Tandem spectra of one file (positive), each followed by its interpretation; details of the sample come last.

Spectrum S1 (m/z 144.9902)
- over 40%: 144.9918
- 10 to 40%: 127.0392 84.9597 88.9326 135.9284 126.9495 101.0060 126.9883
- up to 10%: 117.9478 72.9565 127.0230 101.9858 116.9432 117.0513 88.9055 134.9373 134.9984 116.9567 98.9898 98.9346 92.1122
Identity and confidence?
Reads as inorganic or metal-containing ion. This scan alone may not settle the call. Estimated probability 0.74. It comes off at 22.6 min.

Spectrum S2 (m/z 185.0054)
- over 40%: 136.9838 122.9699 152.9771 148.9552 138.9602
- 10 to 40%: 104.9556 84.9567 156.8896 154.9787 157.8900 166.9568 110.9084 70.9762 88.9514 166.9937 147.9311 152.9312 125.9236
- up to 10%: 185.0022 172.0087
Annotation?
Reads as inorganic or metal-containing ion. This scan alone may not settle the call. Estimated probability 0.78. It comes off at 22.9 min.

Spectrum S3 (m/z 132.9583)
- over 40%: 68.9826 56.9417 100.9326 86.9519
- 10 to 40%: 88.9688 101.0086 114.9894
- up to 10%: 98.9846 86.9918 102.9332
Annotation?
Reads as inorganic or metal-containing ion. Estimated probability 0.80. It comes off at 22.9 min.

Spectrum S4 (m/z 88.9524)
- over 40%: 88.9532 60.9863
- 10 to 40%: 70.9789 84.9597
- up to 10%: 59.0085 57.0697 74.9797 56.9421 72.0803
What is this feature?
Reads as inorganic or metal-containing ion. Estimated probability 0.80. It comes off at 22.7 min.

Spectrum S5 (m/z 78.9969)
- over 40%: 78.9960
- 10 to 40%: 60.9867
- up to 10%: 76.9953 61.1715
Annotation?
Reads as inorganic or metal-containing ion. This scan alone may not settle the call. Estimated probability 0.78. It comes off at 22.8 min.

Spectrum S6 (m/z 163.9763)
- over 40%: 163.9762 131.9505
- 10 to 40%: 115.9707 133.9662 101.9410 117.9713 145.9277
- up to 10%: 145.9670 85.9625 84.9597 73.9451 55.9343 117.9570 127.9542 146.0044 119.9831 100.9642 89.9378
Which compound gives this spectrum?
Reads as inorganic or metal-containing ion. Estimated probability 0.80. It comes off at 22.7 min.

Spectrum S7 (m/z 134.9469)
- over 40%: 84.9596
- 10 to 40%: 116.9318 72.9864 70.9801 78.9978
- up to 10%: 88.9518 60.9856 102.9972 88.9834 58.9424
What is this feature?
Reads as inorganic or metal-containing ion. Estimated probability 0.80. It comes off at 22.9 min.

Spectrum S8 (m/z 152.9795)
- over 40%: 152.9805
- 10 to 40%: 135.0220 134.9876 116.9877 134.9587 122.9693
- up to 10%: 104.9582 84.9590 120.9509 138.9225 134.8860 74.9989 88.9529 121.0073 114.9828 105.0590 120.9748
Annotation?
Reads as inorganic or metal-containing ion. Estimated probability 0.80. It comes off at 22.9 min.

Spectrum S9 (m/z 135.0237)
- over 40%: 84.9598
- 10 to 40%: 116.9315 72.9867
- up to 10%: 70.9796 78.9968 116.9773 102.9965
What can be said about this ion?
Reads as inorganic or metal-containing ion. Estimated probability 0.80. It comes off at 22.6 min.

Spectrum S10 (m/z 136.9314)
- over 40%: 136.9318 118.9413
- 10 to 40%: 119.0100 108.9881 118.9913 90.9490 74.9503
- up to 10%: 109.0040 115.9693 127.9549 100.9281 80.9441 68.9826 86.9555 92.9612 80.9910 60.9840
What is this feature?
Reads as inorganic or metal-containing ion. Estimated probability 0.80. It comes off at 22.8 min.

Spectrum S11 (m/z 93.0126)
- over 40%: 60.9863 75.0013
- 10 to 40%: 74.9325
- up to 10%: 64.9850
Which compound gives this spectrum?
Likely formula CH4N2OS ([M+H]+, ion CH5N2OS+). Estimated probability 0.84. It comes off at 22.8 min.
Possible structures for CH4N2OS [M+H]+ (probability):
hydroxythiourea, NC(=S)NO 11%
diazenyl-methyl-oxidosulfanium, C[S+]([O-])N=N 7%
hydroxy (1E)-N-aminomethanimidothioate, NN=CSO 4%
hydroxy carbamimidothioate, N=C(N)SO 3%
methoxysulfanyldiazene, COSN=N 3%
something else 72%

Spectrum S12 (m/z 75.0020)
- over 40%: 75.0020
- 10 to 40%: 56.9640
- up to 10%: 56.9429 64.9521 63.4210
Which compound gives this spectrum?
Reads as inorganic or metal-containing ion. This scan alone may not settle the call. Estimated probability 0.78. It comes off at 22.9 min.

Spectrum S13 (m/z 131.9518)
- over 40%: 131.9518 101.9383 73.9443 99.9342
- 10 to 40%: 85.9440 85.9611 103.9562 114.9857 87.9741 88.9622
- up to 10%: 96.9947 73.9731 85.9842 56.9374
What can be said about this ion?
Reads as inorganic or metal-containing ion. This scan alone may not settle the call. Estimated probability 0.72. It comes off at 22.8 min.

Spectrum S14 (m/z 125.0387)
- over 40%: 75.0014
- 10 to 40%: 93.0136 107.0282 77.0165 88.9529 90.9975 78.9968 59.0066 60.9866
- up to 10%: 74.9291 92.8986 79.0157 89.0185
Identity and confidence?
Probably not a sample metabolite as such: aluminium adduct ion, AlC2H10O4+. Estimated probability 0.68. It comes off at 22.7 min.

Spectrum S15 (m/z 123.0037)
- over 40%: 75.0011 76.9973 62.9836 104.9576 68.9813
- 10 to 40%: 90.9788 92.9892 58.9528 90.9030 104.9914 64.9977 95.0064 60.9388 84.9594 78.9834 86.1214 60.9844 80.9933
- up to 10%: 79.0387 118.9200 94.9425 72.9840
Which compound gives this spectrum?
Losses from the precursor: C2H2O to 80.9933, CH2O2 to 76.9973, CH4S to 75.0011. It comes off at 22.8 min.

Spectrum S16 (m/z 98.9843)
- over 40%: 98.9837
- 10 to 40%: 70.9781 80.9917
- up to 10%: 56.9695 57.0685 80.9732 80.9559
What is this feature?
Reads as inorganic or metal-containing ion. Estimated probability 0.80. It comes off at 22.7 min.

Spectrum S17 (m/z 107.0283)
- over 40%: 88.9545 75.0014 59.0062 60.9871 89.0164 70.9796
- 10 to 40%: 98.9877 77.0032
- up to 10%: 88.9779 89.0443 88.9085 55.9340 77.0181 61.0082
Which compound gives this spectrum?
Losses from the precursor: H2O to 89.0164, CH4O to 75.0014, C2H6O to 60.9871. It comes off at 22.7 min.

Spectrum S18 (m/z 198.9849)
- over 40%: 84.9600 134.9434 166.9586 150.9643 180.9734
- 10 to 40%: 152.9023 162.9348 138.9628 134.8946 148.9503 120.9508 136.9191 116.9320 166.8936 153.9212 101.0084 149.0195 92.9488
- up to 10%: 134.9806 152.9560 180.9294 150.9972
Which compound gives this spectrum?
Reads as inorganic or metal-containing ion. Estimated probability 0.80. It comes off at 22.6 min.

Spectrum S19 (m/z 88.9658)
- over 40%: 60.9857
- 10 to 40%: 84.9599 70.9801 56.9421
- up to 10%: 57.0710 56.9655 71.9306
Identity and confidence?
Reads as inorganic or metal-containing ion. Estimated probability 0.80. It comes off at 22.6 min.

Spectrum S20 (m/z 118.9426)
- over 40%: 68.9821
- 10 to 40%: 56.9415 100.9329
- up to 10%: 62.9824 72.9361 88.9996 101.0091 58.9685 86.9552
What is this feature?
Reads as inorganic or metal-containing ion. Estimated probability 0.80. It comes off at 22.7 min.

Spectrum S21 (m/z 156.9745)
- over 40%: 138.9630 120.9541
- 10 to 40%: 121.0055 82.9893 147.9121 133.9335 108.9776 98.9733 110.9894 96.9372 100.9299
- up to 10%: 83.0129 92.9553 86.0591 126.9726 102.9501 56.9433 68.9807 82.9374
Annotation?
Reads as inorganic or metal-containing ion. Estimated probability 0.80. It comes off at 22.7 min.

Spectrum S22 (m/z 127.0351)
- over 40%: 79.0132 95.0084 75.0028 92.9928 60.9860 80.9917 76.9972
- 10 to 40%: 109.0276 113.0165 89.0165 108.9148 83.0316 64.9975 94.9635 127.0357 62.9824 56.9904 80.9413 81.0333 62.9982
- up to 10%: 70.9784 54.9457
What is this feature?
Probably not a sample metabolite as such: magnesium adduct ion, MgC3H7N2O2+. Estimated probability 0.71. It comes off at 22.9 min.

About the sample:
Mass spectrometer: 6545 Q-TOF LC/MS
Run type: blank
Title: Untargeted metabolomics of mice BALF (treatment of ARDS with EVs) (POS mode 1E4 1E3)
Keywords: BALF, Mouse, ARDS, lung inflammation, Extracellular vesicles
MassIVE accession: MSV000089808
